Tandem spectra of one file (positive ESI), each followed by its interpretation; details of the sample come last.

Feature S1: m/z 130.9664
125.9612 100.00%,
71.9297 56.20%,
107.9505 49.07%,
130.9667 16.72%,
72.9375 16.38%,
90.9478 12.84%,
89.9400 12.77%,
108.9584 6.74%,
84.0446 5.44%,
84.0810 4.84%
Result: Likely inorganic or metal-containing ion. (p = 0.80). Observed at 1.4 min.

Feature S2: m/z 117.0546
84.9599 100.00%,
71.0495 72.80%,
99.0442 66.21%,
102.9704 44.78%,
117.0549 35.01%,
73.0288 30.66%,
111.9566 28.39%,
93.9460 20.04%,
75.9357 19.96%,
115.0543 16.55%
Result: Composition C5H9O3+; not identified further. Observed at 1.2 min.

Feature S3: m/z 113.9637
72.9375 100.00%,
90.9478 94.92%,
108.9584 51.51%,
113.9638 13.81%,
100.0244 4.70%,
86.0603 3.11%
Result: Probably not a sample metabolite as such: iron adduct ion, FeC2H4NO+. (p = 0.97). Observed at 1.3 min.

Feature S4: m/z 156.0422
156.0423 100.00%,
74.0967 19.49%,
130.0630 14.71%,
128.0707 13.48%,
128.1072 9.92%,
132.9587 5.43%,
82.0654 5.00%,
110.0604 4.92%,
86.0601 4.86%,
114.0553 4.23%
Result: Composition C5H11KNO2+; not identified further. This ion alone may not settle the call. Observed at 1.0 min.

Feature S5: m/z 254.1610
195.1130 100.00% C10H15N2O2+ loss of CH5N3,
254.1609 93.80% C11H20N5O2+ precursor,
167.1180 18.64% C9H15N2O+ loss of C2H5N3O,
81.0337 15.64% C5H5O+,
86.0965 12.79% C5H12N+,
194.1285 11.57% C10H16N3O+ loss of CH4N2O,
236.0912 11.36%,
125.0707 11.20% C6H9N2O+,
176.0699 8.33%,
98.0600 8.21% C5H8NO+
Result: C11H20N5O2+; most likely C11H19N5O2 as [M+H]+. No structure assigned. (p = 0.72). Observed at 1.2 min.
Chance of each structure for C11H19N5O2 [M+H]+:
  Verpacamide A, NC(N)=NCCCC1NC(=O)C2CCCN2C1=O, p=0.38
  none of these, p=0.62

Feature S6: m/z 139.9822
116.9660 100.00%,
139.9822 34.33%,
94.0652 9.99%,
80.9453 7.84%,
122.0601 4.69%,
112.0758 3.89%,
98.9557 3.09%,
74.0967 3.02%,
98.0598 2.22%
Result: Likely inorganic or metal-containing ion. This scan alone may not settle the call. (p = 0.78). Observed at 1.2 min.

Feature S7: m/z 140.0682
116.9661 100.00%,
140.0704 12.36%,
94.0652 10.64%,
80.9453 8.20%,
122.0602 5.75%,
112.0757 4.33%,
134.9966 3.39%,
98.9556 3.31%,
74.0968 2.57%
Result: Likely inorganic or metal-containing ion. (p = 0.80). Observed at 1.2 min.

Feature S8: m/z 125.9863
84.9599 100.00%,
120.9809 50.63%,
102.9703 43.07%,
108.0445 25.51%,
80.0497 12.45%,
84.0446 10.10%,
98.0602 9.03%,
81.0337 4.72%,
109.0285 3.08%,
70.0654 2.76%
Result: Probably not a sample metabolite as such: calcium adduct ion, CaC3H4NO2+. (p = 0.65). Observed at 1.2 min.

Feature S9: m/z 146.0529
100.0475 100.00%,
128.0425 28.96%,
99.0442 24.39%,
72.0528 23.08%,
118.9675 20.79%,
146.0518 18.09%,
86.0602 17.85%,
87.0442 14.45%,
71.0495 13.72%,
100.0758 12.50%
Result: Composition C6H9O4+; not identified further. What was isolated is the M+1 isotope of that ion. Observed at 1.1 min.

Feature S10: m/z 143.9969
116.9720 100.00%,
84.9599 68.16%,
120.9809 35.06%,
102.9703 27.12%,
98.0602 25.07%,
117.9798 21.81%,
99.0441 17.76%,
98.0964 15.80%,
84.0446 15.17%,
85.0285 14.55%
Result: Likely inorganic or metal-containing ion. This scan alone may not settle the call. (p = 0.78). Observed at 1.4 min.

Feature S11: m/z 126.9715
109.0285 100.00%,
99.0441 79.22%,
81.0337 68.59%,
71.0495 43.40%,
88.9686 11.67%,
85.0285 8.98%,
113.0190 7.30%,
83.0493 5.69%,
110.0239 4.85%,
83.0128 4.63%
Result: No formula scored well. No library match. Observed at 1.3 min.

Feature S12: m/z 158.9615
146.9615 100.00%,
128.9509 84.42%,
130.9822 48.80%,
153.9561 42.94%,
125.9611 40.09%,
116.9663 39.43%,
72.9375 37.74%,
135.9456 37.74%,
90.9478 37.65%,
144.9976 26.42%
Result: Likely inorganic or metal-containing ion. (p = 0.80). Observed at 1.5 min.

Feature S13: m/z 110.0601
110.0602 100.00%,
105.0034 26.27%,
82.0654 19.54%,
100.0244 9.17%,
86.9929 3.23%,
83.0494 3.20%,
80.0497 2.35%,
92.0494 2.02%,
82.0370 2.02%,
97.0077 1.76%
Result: Composition C6H8NO+; not identified further. Observed at 1.4 min.

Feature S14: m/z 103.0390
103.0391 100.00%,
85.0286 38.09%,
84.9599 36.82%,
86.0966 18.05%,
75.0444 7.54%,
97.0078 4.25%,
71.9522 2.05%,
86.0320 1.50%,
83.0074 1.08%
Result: Neutral losses: H2O to 85.0286, CO to 75.0444. Low-mass fragments fit 85.0286 C4H5O2+, 75.0444 C3H7O2+. No formula scored well. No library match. Observed at 1.3 min.

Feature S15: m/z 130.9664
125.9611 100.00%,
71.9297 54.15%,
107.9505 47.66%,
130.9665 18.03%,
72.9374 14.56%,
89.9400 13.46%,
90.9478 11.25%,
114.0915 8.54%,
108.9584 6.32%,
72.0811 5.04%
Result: Likely inorganic or metal-containing ion. (p = 0.80). Observed at 1.0 min.

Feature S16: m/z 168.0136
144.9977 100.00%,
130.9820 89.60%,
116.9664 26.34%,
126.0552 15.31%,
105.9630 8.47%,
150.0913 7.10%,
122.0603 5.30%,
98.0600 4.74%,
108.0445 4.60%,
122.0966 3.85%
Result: Likely inorganic or metal-containing ion. This scan alone may not settle the call. (p = 0.78). Observed at 1.5 min.

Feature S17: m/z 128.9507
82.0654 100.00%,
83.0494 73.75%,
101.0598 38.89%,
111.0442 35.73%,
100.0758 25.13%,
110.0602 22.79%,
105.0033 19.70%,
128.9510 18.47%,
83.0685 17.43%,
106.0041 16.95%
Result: No formula scored well. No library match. Observed at 1.4 min.

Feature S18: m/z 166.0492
166.0502 100.00% C8H8NO3+ precursor,
142.9671 13.28%,
110.0602 11.13% C6H8NO+ loss of C2O2,
120.0810 11.05%,
95.0493 10.58% C6H7O+ loss of C2HNO2,
138.0549 6.21% C7H8NO2+ loss of CO,
74.0240 5.93% C2H4NO2+ loss of C6H4O,
108.0445 5.60% C6H6NO+ loss of C2H2O2,
122.0603 5.28% C7H8NO+ loss of CO2,
151.0270 5.04% C7H5NO3+•
Result: C8H8NO3+; most likely C8H7NO3 as [M+H]+. No structure assigned. (p = 0.84). Observed at 1.1 min.
Chance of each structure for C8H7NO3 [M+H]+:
  Coixol, COc1ccc2nc(O)oc2c1, p=0.31
  5-methoxy-3H-1,3-benzoxazol-2-one, COc1ccc2oc(=O)[nH]c2c1, p=0.12
  none of these, p=0.57

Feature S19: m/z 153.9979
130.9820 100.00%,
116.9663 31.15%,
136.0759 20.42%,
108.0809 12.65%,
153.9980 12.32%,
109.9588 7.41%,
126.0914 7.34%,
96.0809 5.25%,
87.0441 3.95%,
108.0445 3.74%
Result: Likely inorganic or metal-containing ion. (p = 0.80). Observed at 1.5 min.

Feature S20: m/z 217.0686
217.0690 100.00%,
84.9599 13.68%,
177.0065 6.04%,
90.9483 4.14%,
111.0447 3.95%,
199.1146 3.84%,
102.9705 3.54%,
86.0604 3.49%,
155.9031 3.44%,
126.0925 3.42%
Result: Low-mass fragments fit 86.0604 C4H8NO+. No formula scored well. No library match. Observed at 1.5 min.

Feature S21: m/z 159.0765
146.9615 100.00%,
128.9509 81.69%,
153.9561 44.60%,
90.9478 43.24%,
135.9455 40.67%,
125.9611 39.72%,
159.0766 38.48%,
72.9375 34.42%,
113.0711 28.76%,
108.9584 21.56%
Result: Likely inorganic or metal-containing ion. (p = 0.80). Observed at 1.1 min.

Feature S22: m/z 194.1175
135.0441 100.00% C8H7O2+ loss of C3H9N,
194.1177 93.21% C11H16NO2+ precursor,
107.0492 12.61% C7H7O+ loss of C4H9NO
Result: Composition C11H16NO2+; not identified further. (p = 0.99). Observed at 1.2 min.

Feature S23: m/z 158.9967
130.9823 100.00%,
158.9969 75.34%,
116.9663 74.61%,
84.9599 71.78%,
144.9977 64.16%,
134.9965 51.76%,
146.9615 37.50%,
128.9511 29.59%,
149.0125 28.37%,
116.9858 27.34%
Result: Likely inorganic or metal-containing ion. (p = 0.80). Observed at 1.4 min.

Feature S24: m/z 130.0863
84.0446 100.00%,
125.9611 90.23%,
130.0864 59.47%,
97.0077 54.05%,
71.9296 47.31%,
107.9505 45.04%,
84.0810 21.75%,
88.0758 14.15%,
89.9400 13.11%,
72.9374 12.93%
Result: C6H12NO2+; most likely C6H11NO2 as [M+H]+. No structure assigned. Much of the strong signal is not assigned to this ion. Observed at 1.1 min.

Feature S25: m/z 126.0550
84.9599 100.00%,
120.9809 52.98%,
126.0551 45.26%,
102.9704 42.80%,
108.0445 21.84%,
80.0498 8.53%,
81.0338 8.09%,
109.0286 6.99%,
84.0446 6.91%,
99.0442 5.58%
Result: C6H8NO2+; most likely C6H7NO2 as [M+H]+. No structure assigned. Much of the strong signal is not assigned to this ion. Observed at 1.3 min.

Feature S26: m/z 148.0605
84.0446 100.00% C4H6NO+ loss of CH2O2 + H2O,
102.0551 26.76% C4H8NO2+ loss of CH2O2,
125.9611 26.03%,
130.0290 19.74%,
130.0500 18.10% C5H8NO3+ loss of H2O,
107.9505 10.86%,
130.9665 9.49%,
97.0077 8.58%,
71.9297 5.41%,
120.0445 4.89%
Result: [M+H]+ of C5H9NO4; best candidate, uncertain: glutamic acid, NC(CCC(=O)O)C(=O)O. (p = 0.66). Observed at 1.1 min.
Chance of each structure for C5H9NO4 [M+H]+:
  glutamic acid, NC(CCC(=O)O)C(=O)O, p=0.66
  none of these, p=0.34

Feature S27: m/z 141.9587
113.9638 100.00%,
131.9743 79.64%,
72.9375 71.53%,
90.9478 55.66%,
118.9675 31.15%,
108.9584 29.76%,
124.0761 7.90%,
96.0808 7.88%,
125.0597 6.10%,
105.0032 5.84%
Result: Likely inorganic or metal-containing ion. (p = 0.80). Observed at 1.3 min.

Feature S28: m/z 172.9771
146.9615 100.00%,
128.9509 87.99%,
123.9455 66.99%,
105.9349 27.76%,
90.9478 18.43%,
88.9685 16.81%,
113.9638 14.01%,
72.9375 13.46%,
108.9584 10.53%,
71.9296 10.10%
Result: Likely inorganic or metal-containing ion. (p = 0.80). Observed at 1.2 min.

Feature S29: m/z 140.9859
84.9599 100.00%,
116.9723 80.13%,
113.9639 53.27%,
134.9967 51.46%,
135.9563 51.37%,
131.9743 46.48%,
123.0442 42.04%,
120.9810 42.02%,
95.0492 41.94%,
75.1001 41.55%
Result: Likely inorganic or metal-containing ion. (p = 0.80). Observed at 1.4 min.

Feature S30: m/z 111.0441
111.0442 100.00% C6H7O2+ precursor,
83.0494 83.59% C5H7O+ loss of CO,
97.0077 41.26%,
106.0041 12.49%,
88.0044 8.92%,
101.0252 5.83%,
82.0529 4.67%,
78.9973 4.58%,
70.9421 4.02%,
93.0336 3.27%
Result: C6H7O2+; most likely C6H6O2 as [M+H]+. No structure assigned. (p = 0.81). Observed at 1.3 min.
Chance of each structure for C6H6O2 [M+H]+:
  Hydroquinone, Oc1ccc(O)cc1, p=0.09
  Resorcinol, Oc1cccc(O)c1, p=0.06
  Catechol, Oc1ccccc1O, p=0.06
  5-Methylfurfural, Cc1ccc(C=O)o1, p=0.04
  none of these, p=0.75

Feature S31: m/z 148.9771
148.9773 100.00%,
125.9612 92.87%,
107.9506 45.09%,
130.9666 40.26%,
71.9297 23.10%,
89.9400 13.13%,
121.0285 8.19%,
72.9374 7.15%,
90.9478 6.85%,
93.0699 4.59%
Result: Probably not a sample metabolite as such: iron adduct ion, FeC2H7NO3+. (p = 0.97). Observed at 1.1 min.

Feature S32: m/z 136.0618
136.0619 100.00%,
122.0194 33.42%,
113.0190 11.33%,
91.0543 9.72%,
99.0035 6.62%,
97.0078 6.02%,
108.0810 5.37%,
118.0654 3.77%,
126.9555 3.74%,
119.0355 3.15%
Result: Composition C5H6N5+; not identified further. Observed at 1.2 min.

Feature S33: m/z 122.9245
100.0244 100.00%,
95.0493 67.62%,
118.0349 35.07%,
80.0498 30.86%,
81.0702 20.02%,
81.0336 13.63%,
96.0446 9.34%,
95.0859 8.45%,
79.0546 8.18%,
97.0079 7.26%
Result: No formula scored well. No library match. Observed at 0.9 min.

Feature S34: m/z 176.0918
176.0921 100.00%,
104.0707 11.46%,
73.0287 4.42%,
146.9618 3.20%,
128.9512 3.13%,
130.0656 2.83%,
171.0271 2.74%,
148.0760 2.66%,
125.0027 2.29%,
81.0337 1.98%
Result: C7H14NO4+; most likely C7H14NO4 as [M]+. No structure assigned. Observed at 1.5 min.

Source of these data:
Acquired on: Q Exactive
Method: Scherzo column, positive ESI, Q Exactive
Run type: blank
Title: Tomato Endophyte Positive Mode
